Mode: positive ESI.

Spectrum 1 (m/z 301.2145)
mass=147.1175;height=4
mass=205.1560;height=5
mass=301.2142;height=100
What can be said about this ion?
A weak lead: FA 18:3, C18H30O2, [M+Na]+. Another ion of the same compound would help confirm this. Confidence 0.56. Eluted at 7.5 min.
Peaks: 147.1175 C11H15+ (loss of C7H15NaO2); 205.1560 C12H22NaO+ (loss of C6H8O); 301.2142 C18H30NaO2+ precursor

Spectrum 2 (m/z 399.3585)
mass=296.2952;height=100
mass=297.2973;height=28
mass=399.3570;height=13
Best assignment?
Likely pendecamaine, CCCCCCCCCCCCCCCC(=O)NCCC[N+](C)(C)CC(=O)[O-] or a close isomer (C23H46N2O3, [M+H]+). Likely class: Carboxylic acids and derivatives. Confidence 0.80. Eluted at 5.0 min.
Candidates for C23H46N2O3 [M+H]+, with the chance of each: 0.80 pendecamaine, CCCCCCCCCCCCCCCC(=O)NCCC[N+](C)(C)CC(=O)[O-]; 0.20 something else
Peaks: 296.2952 C19H38NO+ (loss of C4H9NO2); 399.3570 C23H47N2O3+ precursor

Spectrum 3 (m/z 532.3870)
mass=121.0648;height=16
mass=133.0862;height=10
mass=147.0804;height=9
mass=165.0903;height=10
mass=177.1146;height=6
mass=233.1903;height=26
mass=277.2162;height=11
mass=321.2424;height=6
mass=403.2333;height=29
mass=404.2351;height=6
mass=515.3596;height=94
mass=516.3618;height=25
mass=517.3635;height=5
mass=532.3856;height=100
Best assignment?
Likely CC(C)(C)CC(C)(C)c1ccc(OCCOCCOCCOCCOCCOCCOCCO)cc1 (C28H50O8, [M+NH4]+). Likely class: Benzene and substituted derivatives. Confidence 0.75. Eluted at 5.5 min.
Candidates for C28H50O8 [M+NH4]+, with the chance of each: 0.75 CC(C)(C)CC(C)(C)c1ccc(OCCOCCOCCOCCOCCOCCOCCO)cc1; 0.04 CCCCCC(C)(C)c1ccc(OCCOCCOCCOCCOCCOCCOCCO)cc1; 0.21 something else
Peaks: 121.0648 C8H9O+; 147.0804 C10H11O+; 165.0903 C10H13O2+; 233.1903 C16H25O+ (piece *CCOc1ccc(C(C)(C)CC(C)(C)C)cc1); 277.2162 C18H29O2+ (piece *CCOCCOc1ccc(C(C)(C)CC(C)(C)C)cc1); 403.2333 C20H35O8+ (piece *c1ccc(OCCOCCOCCOCCOCCOCCOCCO)cc1); 515.3596 C28H51O8+ (loss of NH3); 532.3856 C28H54NO8+ precursor

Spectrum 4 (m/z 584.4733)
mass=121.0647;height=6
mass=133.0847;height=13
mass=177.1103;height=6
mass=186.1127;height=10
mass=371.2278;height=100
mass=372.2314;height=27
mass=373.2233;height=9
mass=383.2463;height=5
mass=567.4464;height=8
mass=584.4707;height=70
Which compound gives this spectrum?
C30H66NO9+; most likely C30H62O9 as [M+NH4]+. No structure assigned. This scan alone may not settle the call. Confidence 0.76. Eluted at 7.6 min.
Candidates for C30H62O9 [M+NH4]+, with the chance of each: 0.31 CCCCCCCCCCCCCCOCCOCCOCCOCCOCCOCCOCCOCCO; 0.03 CCCCCCCCCCCCC(C)OCCOCCOCCOCCOCCOCCOCCOCCO (in silico); 0.66 something else
Peaks: 121.0647 C8H9O+; 186.1127 C9H16NO3+; 371.2278 C16H35O9+; 567.4464 C30H63O9+ (loss of NH3); 584.4707 C30H66NO9+ precursor

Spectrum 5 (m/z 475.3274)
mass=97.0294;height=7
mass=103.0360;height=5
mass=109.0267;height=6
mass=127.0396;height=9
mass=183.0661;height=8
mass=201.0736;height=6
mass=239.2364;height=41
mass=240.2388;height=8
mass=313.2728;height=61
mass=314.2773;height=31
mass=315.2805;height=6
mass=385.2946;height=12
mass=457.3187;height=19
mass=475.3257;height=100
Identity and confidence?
Neutral losses: C6H10O5 to 313.2728. Fragments with one fitting formula: 127.0396 C6H7O3+, 97.0294 C5H5O2+. Formula: undetermined. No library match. Eluted at 5.8 min.

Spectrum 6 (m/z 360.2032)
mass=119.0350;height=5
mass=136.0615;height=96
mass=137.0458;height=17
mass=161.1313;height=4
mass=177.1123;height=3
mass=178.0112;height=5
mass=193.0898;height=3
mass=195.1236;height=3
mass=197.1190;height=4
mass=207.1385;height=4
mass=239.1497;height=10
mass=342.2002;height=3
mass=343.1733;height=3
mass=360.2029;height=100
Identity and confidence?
Formula: undetermined. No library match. Eluted at 2.8 min.

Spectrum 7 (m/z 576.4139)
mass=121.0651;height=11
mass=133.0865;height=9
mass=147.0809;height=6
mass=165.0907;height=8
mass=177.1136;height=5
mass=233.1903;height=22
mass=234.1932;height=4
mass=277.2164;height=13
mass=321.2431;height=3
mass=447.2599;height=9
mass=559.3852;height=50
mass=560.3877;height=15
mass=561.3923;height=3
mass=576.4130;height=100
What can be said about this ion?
Likely Anapoe-X-114, CC(C)(C)CC(C)(C)c1ccc(OCCOCCOCCOCCOCCOCCOCCOCCO)cc1 (C30H54O9, [M+NH4]+). Likely class: Benzene and substituted derivatives. Confidence 0.73. Eluted at 5.5 min.
Candidates for C30H54O9 [M+NH4]+, with the chance of each: 0.73 Anapoe-X-114, CC(C)(C)CC(C)(C)c1ccc(OCCOCCOCCOCCOCCOCCOCCOCCO)cc1; 0.04 CCCCCCCCc1ccc(OCCOCCOCCOCCOCCOCCOCCOCCO)cc1; 0.23 something else
Peaks: 121.0651 C8H9O+; 133.0865 C6H13O3+ (piece *CCOCCOCCO); 147.0809 C10H11O+; 165.0907 C10H13O2+; 233.1903 C16H25O+ (piece *CCOc1ccc(C(C)(C)CC(C)(C)C)cc1); 277.2164 C18H29O2+ (piece *CCOCCOc1ccc(C(C)(C)CC(C)(C)C)cc1); 447.2599 C22H39O9+ (piece *c1ccc(OCCOCCOCCOCCOCCOCCOCCOCCO)cc1); 559.3852 C30H55O9+ (loss of NH3); 576.4130 C30H58NO9+ precursor

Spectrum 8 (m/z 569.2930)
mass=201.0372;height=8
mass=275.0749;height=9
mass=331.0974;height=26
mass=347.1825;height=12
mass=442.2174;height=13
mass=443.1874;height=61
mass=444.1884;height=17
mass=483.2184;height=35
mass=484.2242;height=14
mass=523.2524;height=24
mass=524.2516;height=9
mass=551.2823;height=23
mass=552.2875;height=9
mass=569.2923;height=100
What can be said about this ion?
C27H46NaO11+; most likely C27H46O11 as [M+Na]+. No structure assigned. Another ion of the same compound would help confirm this. Confidence 0.76. Eluted at 3.4 min.
Peaks: 201.0372 C6H10NaO6+; 347.1825 C18H28NaO5+; 443.1874 C19H32NaO10+ (loss of C8H14O); 483.2184 C22H36NaO10+ (loss of C5H10O); 523.2524 C25H40NaO10+ (loss of C2H6O); 551.2823 C27H44NaO10+ (loss of H2O); 569.2923 C27H46NaO11+ precursor

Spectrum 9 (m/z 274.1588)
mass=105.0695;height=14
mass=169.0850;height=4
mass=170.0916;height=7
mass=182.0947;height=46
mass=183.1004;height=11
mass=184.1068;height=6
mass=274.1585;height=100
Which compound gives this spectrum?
Composition C20H20N+; not identified further. This scan alone may not settle the call. Eluted at 6.9 min.

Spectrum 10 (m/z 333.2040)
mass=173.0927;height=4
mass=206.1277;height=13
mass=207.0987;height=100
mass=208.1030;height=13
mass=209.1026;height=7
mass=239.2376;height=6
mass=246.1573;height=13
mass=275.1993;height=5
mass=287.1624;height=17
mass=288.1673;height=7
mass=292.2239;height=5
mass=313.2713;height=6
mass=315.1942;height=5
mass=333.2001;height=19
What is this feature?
C18H30NaO4+; most likely C18H30O4 as [M+Na]+. No structure assigned. Confidence 0.84. Eluted at 5.0 min.
Peaks: 207.0987 C10H16NaO3+ (loss of C8H14O); 287.1624 C16H24NaO3+ (loss of C2H6O); 315.1942 C18H28NaO3+ (loss of H2O); 333.2001 C18H30NaO4+ precursor

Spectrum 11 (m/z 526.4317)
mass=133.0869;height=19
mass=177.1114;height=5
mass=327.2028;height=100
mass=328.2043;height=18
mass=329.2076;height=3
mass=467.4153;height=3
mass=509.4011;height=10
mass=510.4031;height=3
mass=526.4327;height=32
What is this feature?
C27H60NO8+; most likely C27H56O8 as [M+NH4]+. No structure assigned. Confidence 0.78. Eluted at 7.0 min.
Candidates for C27H56O8 [M+NH4]+, with the chance of each: 0.07 CCCCCCCCCCCC(C)OCCOCCOCCOCCOCCOCCOCCO (in silico); 0.03 CCCCC(CCCC)(CCCC)OCCOCCOCCOCCOCCOCCOCCO; 0.03 CCCCCCC(CCCCCC)OCCOCCOCCOCCOCCOCCOCCO (in silico); 0.03 CCCCCCCCCCC(CC)OCCOCCOCCOCCOCCOCCOCCO (in silico); 0.84 something else
Peaks: 327.2028 C14H31O8+ (loss of C13H29N); 509.4011 C27H57O8+ (loss of NH3); 526.4327 C27H60NO8+ precursor

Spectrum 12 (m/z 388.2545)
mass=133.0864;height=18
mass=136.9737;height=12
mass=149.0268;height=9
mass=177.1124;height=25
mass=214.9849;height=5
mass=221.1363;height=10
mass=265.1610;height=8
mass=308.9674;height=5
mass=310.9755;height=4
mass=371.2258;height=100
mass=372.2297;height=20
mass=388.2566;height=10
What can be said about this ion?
Likely Octaethylene glycol, OCCOCCOCCOCCOCCOCCOCCOCCO (C16H34O9, [M+NH4]+). Likely class: Organooxygen compounds. Confidence 0.87. Eluted at 2.5 min.
Candidates for C16H34O9 [M+NH4]+, with the chance of each: 0.87 Octaethylene glycol, OCCOCCOCCOCCOCCOCCOCCOCCO; 0.13 something else
Peaks: 133.0864 C6H13O3+ (piece *CCOCCOCCO); 177.1124 C8H17O4+ (piece *CCOCCOCCOCCO); 371.2258 C16H35O9+ (loss of NH3); 388.2566 C16H38NO9+ precursor

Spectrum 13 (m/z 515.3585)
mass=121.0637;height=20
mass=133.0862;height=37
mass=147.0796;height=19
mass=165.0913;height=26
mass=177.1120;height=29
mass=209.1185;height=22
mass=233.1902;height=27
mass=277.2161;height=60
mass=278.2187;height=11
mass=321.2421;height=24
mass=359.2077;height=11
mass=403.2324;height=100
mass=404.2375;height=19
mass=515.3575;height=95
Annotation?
[M+H]+ of C28H50O8; best candidate, uncertain: CC(C)(C)CC(C)(C)c1ccc(OCCOCCOCCOCCOCCOCCOCCO)cc1. Likely class: Benzene and substituted derivatives. Confidence 0.62. Eluted at 5.5 min.
Candidates for C28H50O8 [M+H]+, with the chance of each: 0.62 CC(C)(C)CC(C)(C)c1ccc(OCCOCCOCCOCCOCCOCCOCCO)cc1; 0.38 something else
Peaks: 121.0637 C8H9O+; 147.0796 C10H11O+; 165.0913 C10H13O2+; 209.1185 C12H17O3+; 233.1902 C16H25O+; 277.2161 C18H29O2+; 321.2421 C20H33O3+ (loss of C8H18O5); 359.2077 C18H31O7+ (loss of C10H20O); 403.2324 C20H35O8+ (loss of C8H16); 515.3575 C28H51O8+ precursor

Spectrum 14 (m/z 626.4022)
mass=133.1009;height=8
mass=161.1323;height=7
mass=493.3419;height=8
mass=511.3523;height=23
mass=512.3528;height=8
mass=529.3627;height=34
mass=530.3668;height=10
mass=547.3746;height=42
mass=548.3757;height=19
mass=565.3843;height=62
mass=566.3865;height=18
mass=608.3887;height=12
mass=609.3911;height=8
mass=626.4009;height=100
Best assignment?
Neutral losses: H2O to 608.3887. Tentative formulas, best first: C32H56N3O9+ (87% of fragment height); C35H57NNaO7+ (92% of fragment height). If right, neutral C32H55N3O9, [M+H]+. If C32H56N3O9+: assigned ions: 608.3887 C32H54N3O8+, 565.3843 C31H53N2O7+, 547.3746 C31H51N2O6+, 529.3627 C31H49N2O5+, 511.3523 C31H47N2O4+, 493.3419 C31H45N2O3+, 161.1323 C12H17+, 133.1009 C10H13+. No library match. Eluted at 3.2 min.

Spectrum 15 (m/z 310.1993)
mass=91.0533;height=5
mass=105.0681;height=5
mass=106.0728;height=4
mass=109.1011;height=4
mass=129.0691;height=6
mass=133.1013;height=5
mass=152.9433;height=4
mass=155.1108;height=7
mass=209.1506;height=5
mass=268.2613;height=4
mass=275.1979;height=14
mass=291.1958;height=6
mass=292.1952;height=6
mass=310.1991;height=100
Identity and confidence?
Ion formula probably C15H29NNaO4+. Another ion of the same compound would help confirm this. Eluted at 3.9 min.

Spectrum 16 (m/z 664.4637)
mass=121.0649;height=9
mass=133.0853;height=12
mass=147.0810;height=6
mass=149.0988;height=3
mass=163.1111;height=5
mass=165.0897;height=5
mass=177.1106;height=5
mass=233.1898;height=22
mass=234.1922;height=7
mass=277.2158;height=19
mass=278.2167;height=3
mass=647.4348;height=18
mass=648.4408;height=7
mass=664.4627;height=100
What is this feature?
[M+NH4]+ of C34H62O11; best candidate, uncertain: Oxtoxynol-10, CC(C)(C)CC(C)(C)c1ccc(OCCOCCOCCOCCOCCOCCOCCOCCOCCOCCO)cc1. Likely class: Benzene and substituted derivatives. Confidence 0.59. Eluted at 5.4 min.
Candidates for C34H62O11 [M+NH4]+, with the chance of each: 0.59 Oxtoxynol-10, CC(C)(C)CC(C)(C)c1ccc(OCCOCCOCCOCCOCCOCCOCCOCCOCCOCCO)cc1; 0.10 CCCCCCCCc1ccc(OCCOCCOCCOCCOCCOCCOCCOCCOCCOCCO)cc1; 0.04 CCCCCC(C)(C)c1ccc(OCCOCCOCCOCCOCCOCCOCCOCCOCCOCCO)cc1; 0.27 something else
Peaks: 121.0649 C8H9O+; 133.0853 C6H13O3+; 147.0810 C10H11O+; 163.1111 C11H15O+; 233.1898 C16H25O+; 277.2158 C18H29O2+; 647.4348 C34H63O11+ (loss of NH3); 664.4627 C34H66NO11+ precursor

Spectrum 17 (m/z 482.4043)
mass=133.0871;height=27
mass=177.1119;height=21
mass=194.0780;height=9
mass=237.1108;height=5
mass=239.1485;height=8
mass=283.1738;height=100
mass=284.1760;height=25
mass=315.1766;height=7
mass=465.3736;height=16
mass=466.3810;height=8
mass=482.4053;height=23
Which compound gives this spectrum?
C25H56NO7+; most likely C25H52O7 as [M+NH4]+. No structure assigned. Confidence 0.86. Eluted at 7.1 min.
Candidates for C25H52O7 [M+NH4]+, with the chance of each: 0.24 CCCCCCCCCCCCCOCCOCCOCCOCCOCCOCCO; 0.08 CCCCCCCCCCCC(C)OCCOCCOCCOCCOCCOCCO (in silico); 0.68 something else
Peaks: 239.1485 C10H23O6+; 283.1738 C12H27O7+ (loss of C13H29N); 482.4053 C25H56NO7+ precursor

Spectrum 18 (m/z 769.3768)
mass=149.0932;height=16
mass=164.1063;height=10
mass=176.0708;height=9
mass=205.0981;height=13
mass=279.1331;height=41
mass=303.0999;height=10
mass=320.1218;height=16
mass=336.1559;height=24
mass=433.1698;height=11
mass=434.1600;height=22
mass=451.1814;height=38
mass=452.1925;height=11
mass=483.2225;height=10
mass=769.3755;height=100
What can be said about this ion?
Formula: undetermined. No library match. Eluted at 3.1 min.

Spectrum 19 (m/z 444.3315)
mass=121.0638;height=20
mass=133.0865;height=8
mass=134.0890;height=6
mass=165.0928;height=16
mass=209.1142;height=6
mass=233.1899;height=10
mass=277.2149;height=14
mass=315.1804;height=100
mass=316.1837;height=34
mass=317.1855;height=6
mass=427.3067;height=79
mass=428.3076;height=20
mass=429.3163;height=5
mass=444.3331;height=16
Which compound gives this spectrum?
Ion formula probably C24H46NO6+. This scan alone may not settle the call. Confidence 0.81. Eluted at 5.5 min.
Peaks: 121.0638 C8H9O+; 233.1899 C16H25O+; 315.1804 C16H27O6+ (loss of C8H19N); 427.3067 C24H43O6+ (loss of NH3); 444.3331 C24H46NO6+ precursor

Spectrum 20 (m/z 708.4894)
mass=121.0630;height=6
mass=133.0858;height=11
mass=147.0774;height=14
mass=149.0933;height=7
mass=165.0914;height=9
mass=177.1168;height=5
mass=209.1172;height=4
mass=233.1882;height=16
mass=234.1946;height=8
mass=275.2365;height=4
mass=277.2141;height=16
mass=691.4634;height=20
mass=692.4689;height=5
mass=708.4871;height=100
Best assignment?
C36H70NO12+; most likely C36H66O12 as [M+NH4]+. No structure assigned. Eluted at 5.4 min.

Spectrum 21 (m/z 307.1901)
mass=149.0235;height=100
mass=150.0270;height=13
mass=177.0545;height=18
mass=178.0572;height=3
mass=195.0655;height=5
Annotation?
[M+H]+ of C18H26O4; a weak lead is 2-O-(3-methylbutyl) 1-O-pentyl benzene-1,2-dicarboxylate, CCCCCOC(=O)c1ccccc1C(=O)OCCC(C)C or something close to it. Likely class: Benzene and substituted derivatives. Confidence 0.51. Eluted at 7.3 min.
Peaks: 149.0235 C8H5O3+ (loss of C10H22O); 177.0545 C10H9O3+ (loss of C8H18O); 195.0655 C10H11O4+ (loss of C8H16)

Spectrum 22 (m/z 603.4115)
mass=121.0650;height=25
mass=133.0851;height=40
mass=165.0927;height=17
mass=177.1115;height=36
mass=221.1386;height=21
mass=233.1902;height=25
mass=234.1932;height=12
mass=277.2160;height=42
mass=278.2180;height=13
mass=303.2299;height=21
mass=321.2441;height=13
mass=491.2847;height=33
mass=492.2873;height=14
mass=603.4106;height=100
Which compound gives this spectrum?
Formula: undetermined. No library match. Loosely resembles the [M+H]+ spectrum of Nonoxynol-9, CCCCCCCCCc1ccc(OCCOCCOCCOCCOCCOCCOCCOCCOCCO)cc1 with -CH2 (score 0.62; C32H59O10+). Eluted at 5.4 min.

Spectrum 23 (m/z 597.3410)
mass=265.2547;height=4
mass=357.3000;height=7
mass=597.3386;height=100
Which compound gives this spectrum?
C30H54KO9+; most likely C30H54O9 as [M+K]+. No structure assigned. Another ion of the same compound would help confirm this. Confidence 0.89. Eluted at 5.5 min.
Peaks: 357.3000 C21H41O4+; 597.3386 C30H54KO9+ precursor

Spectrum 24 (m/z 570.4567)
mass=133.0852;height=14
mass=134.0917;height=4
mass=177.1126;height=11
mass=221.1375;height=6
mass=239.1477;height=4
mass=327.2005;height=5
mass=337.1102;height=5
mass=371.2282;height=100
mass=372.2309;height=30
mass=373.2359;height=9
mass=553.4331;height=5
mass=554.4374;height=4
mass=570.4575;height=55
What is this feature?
Ion formula probably C29H64NO9+. Confidence 0.65. Eluted at 7.0 min.
Candidates for C29H60O9 [M+NH4]+, with the chance of each: 0.26 CCCCCCCCCCCC(C)OCCOCCOCCOCCOCCOCCOCCOCCO; 0.03 CCCCCCCCCCC(CC)OCCOCCOCCOCCOCCOCCOCCOCCO (in silico); 0.71 something else
Peaks: 133.0852 C6H13O3+; 177.1126 C8H17O4+; 221.1375 C10H21O5+; 239.1477 C10H23O6+; 327.2005 C14H31O8+; 371.2282 C16H35O9+ (loss of C13H29N); 553.4331 C29H61O9+ (loss of NH3); 570.4575 C29H64NO9+ precursor

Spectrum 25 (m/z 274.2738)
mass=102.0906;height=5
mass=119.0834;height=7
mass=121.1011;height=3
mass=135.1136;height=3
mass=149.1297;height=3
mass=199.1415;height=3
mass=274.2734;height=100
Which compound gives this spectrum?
Ion formula probably C16H36NO2+. Eluted at 3.3 min.

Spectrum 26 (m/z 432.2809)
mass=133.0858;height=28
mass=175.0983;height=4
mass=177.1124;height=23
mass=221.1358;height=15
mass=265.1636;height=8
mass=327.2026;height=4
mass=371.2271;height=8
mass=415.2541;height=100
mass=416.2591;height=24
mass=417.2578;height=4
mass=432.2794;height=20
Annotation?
Likely Nonaethylene glycol, OCCOCCOCCOCCOCCOCCOCCOCCOCCO (C18H38O10, [M+NH4]+). Likely class: Organooxygen compounds. Confidence 0.85. Eluted at 2.6 min.
Candidates for C18H38O10 [M+NH4]+, with the chance of each: 0.85 Nonaethylene glycol, OCCOCCOCCOCCOCCOCCOCCOCCOCCO; 0.15 something else
Peaks: 133.0858 C6H13O3+ (piece *CCOCCOCCO); 177.1124 C8H17O4+ (piece *CCOCCOCCOCCO); 371.2271 C16H35O9+ (piece *OCCOCCOCCOCCOCCOCCOCCOCCO); 415.2541 C18H39O10+ (loss of NH3); 432.2794 C18H42NO10+ precursor

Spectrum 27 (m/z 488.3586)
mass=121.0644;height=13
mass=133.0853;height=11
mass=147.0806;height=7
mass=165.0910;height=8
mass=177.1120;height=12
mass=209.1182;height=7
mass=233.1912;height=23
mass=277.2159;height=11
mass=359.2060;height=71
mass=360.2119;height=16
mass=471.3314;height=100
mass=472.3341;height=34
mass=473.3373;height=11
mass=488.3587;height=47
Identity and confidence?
Likely CC(C)(C)CC(C)(C)c1ccc(OCCOCCOCCOCCOCCOCCO)cc1 (C26H46O7, [M+NH4]+). Likely class: Benzene and substituted derivatives. Confidence 0.75. Eluted at 5.5 min.
Candidates for C26H46O7 [M+NH4]+, with the chance of each: 0.75 CC(C)(C)CC(C)(C)c1ccc(OCCOCCOCCOCCOCCOCCO)cc1; 0.25 something else
Peaks: 121.0644 C8H9O+; 147.0806 C10H11O+; 165.0910 C10H13O2+; 209.1182 C12H17O3+; 233.1912 C16H25O+ (piece *CCOc1ccc(C(C)(C)CC(C)(C)C)cc1); 359.2060 C18H31O7+ (piece *c1ccc(OCCOCCOCCOCCOCCOCCO)cc1); 471.3314 C26H47O7+ (loss of NH3); 488.3587 C26H50NO7+ precursor

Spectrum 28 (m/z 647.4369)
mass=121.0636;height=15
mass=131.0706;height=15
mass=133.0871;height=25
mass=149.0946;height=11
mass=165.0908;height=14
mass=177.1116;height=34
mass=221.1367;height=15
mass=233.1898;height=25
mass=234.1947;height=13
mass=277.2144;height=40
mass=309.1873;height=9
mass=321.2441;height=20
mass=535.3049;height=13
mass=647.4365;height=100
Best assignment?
[M+H]+ of C34H62O11; a weak lead is Oxtoxynol-10, CC(C)(C)CC(C)(C)c1ccc(OCCOCCOCCOCCOCCOCCOCCOCCOCCOCCO)cc1 or something close to it. Eluted at 5.4 min.

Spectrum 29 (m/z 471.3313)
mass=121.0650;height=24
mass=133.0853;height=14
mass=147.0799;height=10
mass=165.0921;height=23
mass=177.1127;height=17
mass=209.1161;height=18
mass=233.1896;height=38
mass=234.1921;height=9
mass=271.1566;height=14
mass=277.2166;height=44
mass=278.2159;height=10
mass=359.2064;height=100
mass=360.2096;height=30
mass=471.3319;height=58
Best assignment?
[M+H]+ of C26H46O7; best candidate, uncertain: CC(C)(C)CC(C)(C)c1ccc(OCCOCCOCCOCCOCCOCCO)cc1. Likely class: Benzene and substituted derivatives. Confidence 0.60. Eluted at 5.5 min.
Candidates for C26H46O7 [M+H]+, with the chance of each: 0.60 CC(C)(C)CC(C)(C)c1ccc(OCCOCCOCCOCCOCCOCCO)cc1; 0.40 something else
Peaks: 121.0650 C8H9O+; 147.0799 C10H11O+; 165.0921 C10H13O2+; 209.1161 C12H17O3+; 233.1896 C16H25O+; 277.2166 C18H29O2+ (loss of C8H18O5); 359.2064 C18H31O7+ (loss of C8H16); 471.3319 C26H47O7+ precursor

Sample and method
Organism or sample type: Cyanobacteria
Instrument: maXis
Study design: A library of fractions from cyanobacterial collections was profiled by LC-MS/MS for natural product discovery on plates 32, 33 and 34. Runs are fractions of different collections plus solvent blanks; no experimental groups are compared.
Title: Cyanobacteria Plate 32 33 34
